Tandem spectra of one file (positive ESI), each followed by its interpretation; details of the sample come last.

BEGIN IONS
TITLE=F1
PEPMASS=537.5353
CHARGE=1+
281.2949 32 C18H37N2+
282.2785 100 C18H36NO+
283.2822 10
299.3049 24 C18H39N2O+
537.5343 6 C34H69N2O2+ (precursor)
END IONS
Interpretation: Tentatively N-[2-(hexadecanoylamino)ethyl]hexadecanamide, CCCCCCCCCCCCCCCC(=O)NCCNC(=O)CCCCCCCCCCCCCCC or a related isomer (C34H68N2O2, [M+H]+). Likely class: Fatty Acyls. Estimated probability 0.68. tR 356 s.
Structure candidates for C34H68N2O2 [M+H]+, most likely first: 68% N-[2-(hexadecanoylamino)ethyl]hexadecanamide, CCCCCCCCCCCCCCCC(=O)NCCNC(=O)CCCCCCCCCCCCCCC; 32% other

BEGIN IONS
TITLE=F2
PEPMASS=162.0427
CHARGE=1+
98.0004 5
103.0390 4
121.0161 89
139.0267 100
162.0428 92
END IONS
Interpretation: Reads as calcium adduct ion (CaC2H10N4O2+). Estimated probability 0.67. tR 357 s.

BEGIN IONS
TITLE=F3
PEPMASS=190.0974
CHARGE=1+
66.0341 6 C4H4N+
73.0287 18
84.0445 17 C4H6NO+
87.9767 2
104.0083 7
107.0603 31 C6H7N2+ loss of C4H5NO
108.0555 1 C5H6N3+ loss of C5H6O
118.0860 7
121.9655 1
125.0710 29 C6H9N2O+ loss of C4H3N
148.0868 12 C8H10N3+ loss of C2H2O
149.0701 4 C8H9N2O+ loss of C2H3N
149.0816 5
150.0541 2
150.0656 3 C7H8N3O+ loss of C3H4
172.0866 2 C10H10N3+ loss of H2O
173.0813 3
190.0963 100 C10H12N3O+ (precursor)
END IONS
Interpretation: Likely formula C10H11N3O ([M+H]+, ion C10H12N3O+). Estimated probability 0.71. tR 358 s.
Structure candidates for C10H11N3O [M+H]+, most likely first: 12% Cc1cc(C)n2c(=O)cc(C)nc2n1 (in silico); 88% other

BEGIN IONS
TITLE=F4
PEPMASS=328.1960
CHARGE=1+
73.0287 50 C3H5O2+
89.0597 100 C4H9O2+ (piece *CCOCCO)
133.0859 67 C6H13O3+ (piece *CCOCCOCCO)
177.1125 20 C8H17O4+ (piece *CCOCCOCCOCCO)
235.8942 4
283.1748 51 C12H27O7+ loss of CH3NO
311.1708 11 C13H27O8+ loss of NH3
END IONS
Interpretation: [M+NH4]+ of C13H26O8, probably O=COCCOCCOCCOCCOCCOCCO. Estimated probability 0.75. tR 358 s.
Structure candidates for C13H26O8 [M+NH4]+, most likely first: 75% O=COCCOCCOCCOCCOCCOCCO; 25% other

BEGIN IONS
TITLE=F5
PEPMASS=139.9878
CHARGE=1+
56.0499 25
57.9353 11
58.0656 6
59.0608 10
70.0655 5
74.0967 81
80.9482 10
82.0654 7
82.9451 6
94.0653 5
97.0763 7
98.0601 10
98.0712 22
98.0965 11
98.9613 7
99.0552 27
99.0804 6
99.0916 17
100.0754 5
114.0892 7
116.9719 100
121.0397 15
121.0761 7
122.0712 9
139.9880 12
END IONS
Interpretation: Reads as nickel adduct ion (NiC4H6N2+). Estimated probability 0.60. tR 359 s.

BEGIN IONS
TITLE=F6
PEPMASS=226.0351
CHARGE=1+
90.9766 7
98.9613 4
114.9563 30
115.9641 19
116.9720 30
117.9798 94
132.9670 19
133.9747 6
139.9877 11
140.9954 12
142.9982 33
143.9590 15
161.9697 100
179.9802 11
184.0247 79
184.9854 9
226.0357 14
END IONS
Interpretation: Reads as inorganic or metal-containing ion. This scan alone may not settle the call. Estimated probability 0.78. tR 362 s.

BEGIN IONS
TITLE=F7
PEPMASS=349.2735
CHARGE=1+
55.0215 3
71.0859 5 C5H11+
73.0286 6 C3H5O2+
80.9480 9
118.9072 4
123.0806 21 C8H11O+
179.1432 66 C12H19O+
240.0107 4
293.2108 19 C18H29O3+ loss of C4H8
349.2733 100 C22H37O3+ (precursor)
END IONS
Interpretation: Likely formula C22H36O3 ([M+H]+, ion C22H37O3+). Estimated probability 0.81. tR 362 s.
Structure candidates for C22H36O3 [M+H]+, most likely first: 38% 12,15-Epoxy-13,14-dimethyleicosa-10,12,14-trienoic acid, CCCCCc1oc(C=CCCCCCCCCC(=O)O)c(C)c1C; 62% other

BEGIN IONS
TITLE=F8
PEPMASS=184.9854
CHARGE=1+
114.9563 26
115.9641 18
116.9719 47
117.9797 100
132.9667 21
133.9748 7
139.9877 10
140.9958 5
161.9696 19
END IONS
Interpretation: Reads as inorganic or metal-containing ion. Estimated probability 0.80. tR 363 s.

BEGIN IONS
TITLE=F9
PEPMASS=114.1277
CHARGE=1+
56.0500 5 C3H6N+ loss of C4H10
58.0656 100 C3H8N+ loss of C4H8
59.0608 7
71.0858 12 C5H11+ loss of C2H5N
72.0810 19 C4H10N+ loss of C3H6
73.0763 15
114.1277 29 C7H16N+ (precursor)
END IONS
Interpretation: Likely formula C7H15N ([M+H]+, ion C7H16N+). Estimated probability 0.73. tR 363 s.
Structure candidates for C7H15N [M+H]+, most likely first: 6% N-ethenyl-3-methylbutan-1-amine, C=CNCCC(C)C; 5% 1-(3-methylbutyl)aziridine, CC(C)CCN1CC1; 89% other

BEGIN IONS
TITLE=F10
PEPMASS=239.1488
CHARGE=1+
73.0287 50 C3H5O2+
89.0598 100 C4H9O2+ (piece *CCOCCO)
133.0860 47 C6H13O3+ (piece *CCOCCOCCO)
195.1230 29 C8H19O5+ loss of C2H4O
223.1176 4 C9H19O6+ loss of CH4
END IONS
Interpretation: [M+H]+ of C10H22O6, probably pentaethylene glycol, OCCOCCOCCOCCOCCO. Likely class: Organooxygen compounds. Estimated probability 0.88. tR 364 s.
Structure candidates for C10H22O6 [M+H]+, most likely first: 88% pentaethylene glycol, OCCOCCOCCOCCOCCO; 12% other

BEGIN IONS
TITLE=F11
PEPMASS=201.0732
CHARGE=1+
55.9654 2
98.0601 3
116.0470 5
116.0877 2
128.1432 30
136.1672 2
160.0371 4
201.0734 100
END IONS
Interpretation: Ion formula probably C7H14NaO5+. Another ion of the same compound would help confirm this. tR 365 s.

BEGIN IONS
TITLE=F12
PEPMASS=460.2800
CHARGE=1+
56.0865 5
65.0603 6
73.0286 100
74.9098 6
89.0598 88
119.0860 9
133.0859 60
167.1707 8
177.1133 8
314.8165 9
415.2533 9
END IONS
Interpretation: Low-mass fragments fit 133.0859 C6H13O3+, 119.0860 C9H11+, 89.0598 C4H9O2+, 73.0286 C3H5O2+. tR 366 s.

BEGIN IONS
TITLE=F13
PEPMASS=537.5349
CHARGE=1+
281.2945 24 C18H37N2+
282.2783 100 C18H36NO+
283.2826 6
299.3048 23 C18H39N2O+
537.5350 5 C34H69N2O2+ (precursor)
END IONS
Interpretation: Tentatively N-[2-(hexadecanoylamino)ethyl]hexadecanamide, CCCCCCCCCCCCCCCC(=O)NCCNC(=O)CCCCCCCCCCCCCCC or a related isomer (C34H68N2O2, [M+H]+). Likely class: Fatty Acyls. Estimated probability 0.68. tR 368 s.
Structure candidates for C34H68N2O2 [M+H]+, most likely first: 68% N-[2-(hexadecanoylamino)ethyl]hexadecanamide, CCCCCCCCCCCCCCCC(=O)NCCNC(=O)CCCCCCCCCCCCCCC; 32% other

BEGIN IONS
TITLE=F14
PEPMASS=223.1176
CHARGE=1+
73.0286 100 C3H5O2+
89.0597 57 C4H9O2+ (piece *CCOCCO)
113.9637 5
133.0858 17 C6H13O3+ (piece *CCOCCOCCO)
155.9745 11
159.9693 5
164.0815 17
177.9561 5
200.9721 14
END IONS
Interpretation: [M+H]+ of C9H18O6, probably 2-[2-[2-(2-hydroxyethoxy)ethoxy]ethoxy]ethyl formate, O=COCCOCCOCCOCCO. Likely class: Carboxylic acids and derivatives. This scan alone may not settle the call. Estimated probability 0.72. tR 369 s.
Structure candidates for C9H18O6 [M+H]+, most likely first: 72% 2-[2-[2-(2-hydroxyethoxy)ethoxy]ethoxy]ethyl formate, O=COCCOCCOCCOCCO; 28% other

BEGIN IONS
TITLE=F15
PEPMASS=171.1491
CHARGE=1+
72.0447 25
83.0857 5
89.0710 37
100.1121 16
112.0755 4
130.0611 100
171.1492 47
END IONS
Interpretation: Likely formula C9H18N2O ([M+H]+, ion C9H19N2O+). tR 369 s.

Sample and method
Source given for the study: environmental samples
Acquired on: Q Exactive
Preparation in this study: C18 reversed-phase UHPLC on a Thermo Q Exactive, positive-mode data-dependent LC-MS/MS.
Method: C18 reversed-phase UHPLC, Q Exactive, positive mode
Title: EMP 500 Metabolomics
MassIVE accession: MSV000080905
